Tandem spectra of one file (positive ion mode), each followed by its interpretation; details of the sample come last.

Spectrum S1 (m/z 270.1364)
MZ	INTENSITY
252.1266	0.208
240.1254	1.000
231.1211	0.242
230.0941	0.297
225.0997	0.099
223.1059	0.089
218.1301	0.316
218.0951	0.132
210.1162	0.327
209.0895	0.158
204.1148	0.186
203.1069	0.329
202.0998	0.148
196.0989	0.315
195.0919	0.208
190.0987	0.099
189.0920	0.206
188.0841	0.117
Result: Neutral losses: H2O to 252.1266, CH2O to 240.1254, C2H4O2 to 210.1162. Formula candidates: C13H21ClN3O+ (62% of fragment height). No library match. RT 7.9 min.

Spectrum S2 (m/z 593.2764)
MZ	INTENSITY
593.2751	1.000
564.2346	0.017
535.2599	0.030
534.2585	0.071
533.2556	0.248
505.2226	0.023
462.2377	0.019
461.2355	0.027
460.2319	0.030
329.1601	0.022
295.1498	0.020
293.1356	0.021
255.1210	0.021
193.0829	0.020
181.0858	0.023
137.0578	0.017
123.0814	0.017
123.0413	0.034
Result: Tentative composition C32H42NaO9+. This scan alone may not settle the call. RT 8.2 min.
Peaks:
  593.2751 = precursor
  461.2355 = C29H33O5+
  329.1601 = C16H25O7+
  293.1356 = C14H22NaO5+
  123.0814 = C8H11O+

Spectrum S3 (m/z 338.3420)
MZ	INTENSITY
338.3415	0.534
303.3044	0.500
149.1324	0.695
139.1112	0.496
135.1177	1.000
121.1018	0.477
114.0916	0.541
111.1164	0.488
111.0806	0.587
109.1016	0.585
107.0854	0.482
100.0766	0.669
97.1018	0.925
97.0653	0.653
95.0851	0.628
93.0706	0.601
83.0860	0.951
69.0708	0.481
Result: Ion C22H44NO+, likely [M+H]+ of C22H43NO; structure open. Class: Fatty Acyls. RT 9.7 min.
Peaks:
  338.3415 = precursor
  303.3044 = C22H39+
  149.1324 = C11H17+
  139.1112 = C9H15O+
  135.1177 = C10H15+
  121.1018 = C9H13+
  114.0916 = C6H12NO+
  111.1164 = C8H15+
  111.0806 = C7H11O+
  109.1016 = C8H13+
  107.0854 = C8H11+
  100.0766 = C5H10NO+
  97.1018 = C7H13+
  97.0653 = C6H9O+
  95.0851 = C7H11+
  93.0706 = C7H9+
  83.0860 = C6H11+
  69.0708 = C5H9+

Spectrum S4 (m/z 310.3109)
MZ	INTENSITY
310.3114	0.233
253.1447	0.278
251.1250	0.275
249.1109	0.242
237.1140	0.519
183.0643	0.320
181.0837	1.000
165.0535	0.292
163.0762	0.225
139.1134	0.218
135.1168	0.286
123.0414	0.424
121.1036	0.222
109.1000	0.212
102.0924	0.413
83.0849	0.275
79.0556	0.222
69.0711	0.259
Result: Tentative composition C20H40NO+. This scan alone may not settle the call. Much of the strong signal is not assigned to this ion. RT 9.3 min.

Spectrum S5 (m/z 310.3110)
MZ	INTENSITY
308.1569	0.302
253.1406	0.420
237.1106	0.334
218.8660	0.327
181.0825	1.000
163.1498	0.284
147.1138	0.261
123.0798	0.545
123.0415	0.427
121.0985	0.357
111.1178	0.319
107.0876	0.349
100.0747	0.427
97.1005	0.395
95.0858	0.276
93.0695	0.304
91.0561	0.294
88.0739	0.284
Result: Tentative composition C20H40NO+. Much of the strong signal is not assigned to this ion. RT 9.0 min.

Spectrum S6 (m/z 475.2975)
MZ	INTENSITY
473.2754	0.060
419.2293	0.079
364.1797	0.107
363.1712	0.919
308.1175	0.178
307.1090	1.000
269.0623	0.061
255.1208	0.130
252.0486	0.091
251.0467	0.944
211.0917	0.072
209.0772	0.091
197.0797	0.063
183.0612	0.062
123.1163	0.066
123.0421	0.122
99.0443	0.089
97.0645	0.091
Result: Ion C28H44O4P+, likely [M+H]+ of C28H43O4P; structure open. Class: Organic phosphoric acids and derivatives. RT 8.0 min.
Structure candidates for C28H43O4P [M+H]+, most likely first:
  bis(2,4-ditert-butylphenyl) hydrogen phosphate, CC(C)(C)c1ccc(OP(=O)(O)Oc2ccc(C(C)(C)C)cc2C(C)(C)C)c(C(C)(C)C)c1 (30%)
  bis(2,6-ditert-butylphenyl) hydrogen phosphate, CC(C)(C)c1cccc(C(C)(C)C)c1OP(=O)(O)Oc1c(C(C)(C)C)cccc1C(C)(C)C (7%)
  CC(C)(C)CC(C)(C)c1ccc(OP(=O)(O)Oc2ccc(C(C)(C)CC(C)(C)C)cc2)cc1 (4%)
  bis(3,5-ditert-butylphenyl) hydrogen phosphate, CC(C)(C)c1cc(OP(=O)(O)Oc2cc(C(C)(C)C)cc(C(C)(C)C)c2)cc(C(C)(C)C)c1 (3%)
  none of these (56%)
Peaks:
  363.1712 = C20H28O4P+
  307.1090 = C16H20O4P+
  251.0467 = C12H12O4P+
  123.1163 = C9H15+
  97.0645 = C6H9O+

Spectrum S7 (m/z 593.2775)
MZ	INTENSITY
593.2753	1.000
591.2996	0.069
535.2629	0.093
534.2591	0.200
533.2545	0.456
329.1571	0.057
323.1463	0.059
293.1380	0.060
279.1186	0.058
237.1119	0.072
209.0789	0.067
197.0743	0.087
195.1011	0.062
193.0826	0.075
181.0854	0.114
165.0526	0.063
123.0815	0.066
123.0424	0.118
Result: Neutral losses: C2H4O2 to 533.2545. Low-mass fragments fit 123.0815 C8H11O+. No formula scored well. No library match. RT 8.3 min.

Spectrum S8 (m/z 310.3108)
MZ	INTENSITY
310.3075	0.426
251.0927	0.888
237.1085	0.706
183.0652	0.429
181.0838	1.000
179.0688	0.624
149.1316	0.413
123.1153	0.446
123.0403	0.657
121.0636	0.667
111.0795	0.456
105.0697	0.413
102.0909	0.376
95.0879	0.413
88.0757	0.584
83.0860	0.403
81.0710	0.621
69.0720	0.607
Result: Tentative composition C20H40NO+. This scan alone may not settle the call. Much of the strong signal is not assigned to this ion. RT 9.2 min.

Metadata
Organism or sample type: Ceratotherium simum simum
Acquired on: maXis
Preparation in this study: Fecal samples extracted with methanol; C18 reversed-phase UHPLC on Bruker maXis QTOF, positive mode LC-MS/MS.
Extract: methanol
Method: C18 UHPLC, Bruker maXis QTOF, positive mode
Material: feces
Study: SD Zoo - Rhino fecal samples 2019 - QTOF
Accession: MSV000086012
